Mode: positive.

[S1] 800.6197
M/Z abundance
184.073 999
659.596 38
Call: Likely formula C45H86NO8P ([M+H]+, ion C45H87NO8P+). Likely class: Glycerophospholipids.
Annotated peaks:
  184.073 = C5H15NO4P+

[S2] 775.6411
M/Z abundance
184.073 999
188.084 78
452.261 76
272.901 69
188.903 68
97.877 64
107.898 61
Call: Likely the lipid PC O-36:1 (C44H88NO7P, [M+H]+). What was isolated is the M+1 isotope of that ion.

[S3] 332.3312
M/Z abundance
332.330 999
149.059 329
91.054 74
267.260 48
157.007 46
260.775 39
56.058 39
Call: Best ion formula, uncertain: C23H42N+. A better scan would help confirm this.

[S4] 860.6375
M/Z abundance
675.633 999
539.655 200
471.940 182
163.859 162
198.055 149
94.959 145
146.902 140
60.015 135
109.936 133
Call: Best ion formula, uncertain: C47H91NO10P+.

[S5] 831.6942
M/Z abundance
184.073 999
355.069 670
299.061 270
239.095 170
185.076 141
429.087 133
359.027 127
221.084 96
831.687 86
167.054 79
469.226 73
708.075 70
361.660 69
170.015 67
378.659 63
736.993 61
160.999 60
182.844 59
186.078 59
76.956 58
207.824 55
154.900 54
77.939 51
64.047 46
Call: Likely siloxane background ion.

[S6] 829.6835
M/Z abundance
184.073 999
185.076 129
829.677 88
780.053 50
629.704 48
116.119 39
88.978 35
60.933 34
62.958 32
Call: Likely the lipid PC O-40:2 (C48H94NO7P, [M+H]+). What was isolated is the M+1 isotope of that ion.

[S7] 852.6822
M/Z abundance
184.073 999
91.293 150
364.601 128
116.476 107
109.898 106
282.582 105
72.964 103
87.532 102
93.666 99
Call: Likely the lipid PC O-42:4 (C50H94NO7P, [M+H]+).
Annotated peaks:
  184.073 = C5H15NO4P+

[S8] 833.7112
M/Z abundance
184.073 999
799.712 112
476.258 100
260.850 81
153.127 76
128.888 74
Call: Best ion formula, uncertain: C47H98N2O7P+.
Annotated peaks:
  153.127 = C10H17O+
  184.073 = C5H15NO4P+

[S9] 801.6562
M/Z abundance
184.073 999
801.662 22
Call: Likely the lipid PC O-38:2 (C46H90NO7P, [M+H]+). What was isolated is the M+1 isotope of that ion.

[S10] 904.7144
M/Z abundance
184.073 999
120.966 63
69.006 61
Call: Likely the lipid PC O-46:6 (C54H98NO7P, [M+H]+).
Annotated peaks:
  184.073 = C5H15NO4P+

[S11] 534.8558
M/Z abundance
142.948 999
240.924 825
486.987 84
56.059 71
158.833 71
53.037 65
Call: Likely salt cluster ion: C4H4O12F6P2Na5+.

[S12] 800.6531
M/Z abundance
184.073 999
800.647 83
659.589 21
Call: Likely the lipid PC O-38:2 (C46H90NO7P, [M+H]+).
Annotated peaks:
  184.073 = C5H15NO4P+
  800.647 = C46H91NO7P+ (precursor)

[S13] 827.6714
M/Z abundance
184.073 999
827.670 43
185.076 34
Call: Tentatively the lipid PC O-40:3 (C48H92NO7P, [M+H]+). What was isolated is the M+1 isotope of that ion.

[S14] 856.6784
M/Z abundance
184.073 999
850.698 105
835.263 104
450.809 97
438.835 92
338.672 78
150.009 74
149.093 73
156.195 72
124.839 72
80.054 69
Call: Best ion formula, uncertain: C49H95NO8P+. Likely class: Glycerophospholipids.
Annotated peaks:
  184.073 = C5H15NO4P+

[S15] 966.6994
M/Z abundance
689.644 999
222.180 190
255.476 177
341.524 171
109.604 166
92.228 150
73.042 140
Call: Best ion formula, uncertain: C51H101NO13P+.

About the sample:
Sample origin: Homo sapiens
Instrument: Thermo Q Exactive Orbitrap
Sample metadata: material: prostate cancer cells; strain: CWR22res; extract: butanol-methanol 1:1; genotype: THEM6 overexpression; chromatography: Reversed phase; Acquity CSH C18 (100 x 2.1mm, 1.7um); condition: CWR22res_T6_OE
Project: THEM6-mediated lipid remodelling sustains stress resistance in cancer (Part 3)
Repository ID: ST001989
